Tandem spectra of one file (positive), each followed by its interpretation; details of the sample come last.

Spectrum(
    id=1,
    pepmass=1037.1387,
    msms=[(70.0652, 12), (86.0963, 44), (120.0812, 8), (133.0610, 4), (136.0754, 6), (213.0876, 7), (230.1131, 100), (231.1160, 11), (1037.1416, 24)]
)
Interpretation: Fragments with one fitting formula: 136.0754 C8H10NO+, 120.0812 C8H10N+, 86.0963 C5H12N+, 70.0652 C4H8N+. Often a marker: 86.0963 (leucine or isoleucine immonium); isomers are possible. No confident formula. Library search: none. Retention time: 7.9 min.

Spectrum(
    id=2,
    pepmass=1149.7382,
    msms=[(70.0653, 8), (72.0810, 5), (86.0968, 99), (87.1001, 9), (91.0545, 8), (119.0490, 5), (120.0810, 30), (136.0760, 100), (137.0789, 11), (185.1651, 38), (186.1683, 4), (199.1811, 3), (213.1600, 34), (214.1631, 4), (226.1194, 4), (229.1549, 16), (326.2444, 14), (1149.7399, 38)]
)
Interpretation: Fragments with one fitting formula: 136.0760 C8H10NO+, 120.0810 C8H10N+, 91.0545 C7H7+, 86.0968 C5H12N+, 70.0653 C4H8N+. Often a marker: 136.0760 (tyrosine immonium), 120.0810 (phenylalanine immonium), 86.0968 (leucine or isoleucine immonium); isomers are possible. No confident formula. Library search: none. Retention time: 8.2 min.

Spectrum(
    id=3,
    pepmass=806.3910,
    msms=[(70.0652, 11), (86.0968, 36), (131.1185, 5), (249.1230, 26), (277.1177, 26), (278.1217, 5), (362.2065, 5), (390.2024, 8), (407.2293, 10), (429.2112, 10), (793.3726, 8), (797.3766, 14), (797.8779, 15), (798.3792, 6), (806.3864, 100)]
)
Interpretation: Fragments with one fitting formula: 86.0968 C5H12N+, 70.0652 C4H8N+. Often a marker: 86.0968 (leucine or isoleucine immonium), 70.0652 (proline immonium); isomers are possible. No confident formula. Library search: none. Retention time: 9.5 min.

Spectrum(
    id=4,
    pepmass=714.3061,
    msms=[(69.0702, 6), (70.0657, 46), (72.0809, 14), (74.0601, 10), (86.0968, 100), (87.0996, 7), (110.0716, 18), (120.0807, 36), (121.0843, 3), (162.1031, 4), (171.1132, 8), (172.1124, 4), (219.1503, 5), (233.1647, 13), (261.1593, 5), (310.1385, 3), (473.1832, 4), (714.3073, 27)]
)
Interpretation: Fragments with one fitting formula: 120.0807 C8H10N+, 86.0968 C5H12N+, 74.0601 C3H8NO+, 72.0809 C4H10N+, 70.0657 C4H8N+. Often a marker: 120.0807 (phenylalanine immonium), 86.0968 (leucine or isoleucine immonium), 70.0657 (proline immonium); isomers are possible. Ranked ion formulas (unconfirmed): C32H48N3O15+, score 0.29. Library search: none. Retention time: 10.9 min.

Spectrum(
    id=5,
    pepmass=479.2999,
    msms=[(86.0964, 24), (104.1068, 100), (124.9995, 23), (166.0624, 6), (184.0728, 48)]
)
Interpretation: Fragments with one fitting formula: 104.1068 C5H14NO+, 86.0964 C5H12N+. Often a marker: 104.1068 (choline); isomers are possible. No confident formula. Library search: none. Retention time: 13.2 min.

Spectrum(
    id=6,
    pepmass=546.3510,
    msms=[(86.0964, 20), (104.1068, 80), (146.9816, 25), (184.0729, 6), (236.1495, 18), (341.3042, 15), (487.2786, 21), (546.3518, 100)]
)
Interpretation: Precursor loses C3H9N to 487.2786. Peaks explained: 487.2786 C23H45NaO7P+, 341.3042 C21H41O3+, 146.9816 C2H5NaO4P+, 104.1068 C5H14NO+, 86.0964 C5H12N+. Likely formula C26H54NO7P ([M+Na]+, ion C26H54NNaO7P+). (p = 0.96). Retention time: 14.3 min.

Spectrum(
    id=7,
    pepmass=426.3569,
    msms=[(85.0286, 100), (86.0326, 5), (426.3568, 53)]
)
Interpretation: The ion is C25H48NO4+. Likely class: Fatty Acyls. This scan alone may not settle the call. (p = 0.97). Retention time: 14.7 min.

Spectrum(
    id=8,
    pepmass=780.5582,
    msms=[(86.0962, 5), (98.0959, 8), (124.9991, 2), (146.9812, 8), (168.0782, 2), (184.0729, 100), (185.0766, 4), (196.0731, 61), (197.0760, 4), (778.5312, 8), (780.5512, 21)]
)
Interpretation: Fragments with one fitting formula: 98.0959 C6H12N+, 86.0962 C5H12N+. No confident formula. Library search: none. Retention time: 15.9 min.

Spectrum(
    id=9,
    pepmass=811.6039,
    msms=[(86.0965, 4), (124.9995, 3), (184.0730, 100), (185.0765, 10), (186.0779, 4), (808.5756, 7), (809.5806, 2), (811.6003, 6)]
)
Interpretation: Probably PC 38:4, C46H84NO8P, as [M+H]+. What was isolated is the M+1 isotope of that ion. (p = 0.80). Retention time: 17.4 min.

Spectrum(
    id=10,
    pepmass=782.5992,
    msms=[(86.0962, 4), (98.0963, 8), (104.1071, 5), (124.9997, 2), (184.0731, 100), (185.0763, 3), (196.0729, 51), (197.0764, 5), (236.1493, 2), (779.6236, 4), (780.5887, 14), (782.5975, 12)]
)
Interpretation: Fragments: 196.0729 C6H15NO4P+, 104.1071 C5H14NO+, 98.0963 C6H12N+, 86.0962 C5H12N+. Best ion formula, uncertain: C45H85NO7P+. (p = 0.85). Retention time: 23.0 min.

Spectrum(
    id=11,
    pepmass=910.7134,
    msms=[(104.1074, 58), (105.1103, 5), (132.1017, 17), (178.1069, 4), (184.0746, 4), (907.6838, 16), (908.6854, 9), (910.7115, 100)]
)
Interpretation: Best ion formula, uncertain: C56H96NO8+. Retention time: 23.1 min.

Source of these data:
Organism or sample type: Orbicella faveolata
Acquired on: impact II
Study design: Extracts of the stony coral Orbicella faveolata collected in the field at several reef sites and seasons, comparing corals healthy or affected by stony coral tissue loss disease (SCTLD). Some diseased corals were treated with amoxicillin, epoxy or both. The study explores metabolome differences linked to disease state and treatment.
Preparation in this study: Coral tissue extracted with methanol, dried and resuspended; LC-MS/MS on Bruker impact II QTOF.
Sample: health: healthy (SCTLD absent); material: coral tissue extract; setting: ECA; time: Winter
Data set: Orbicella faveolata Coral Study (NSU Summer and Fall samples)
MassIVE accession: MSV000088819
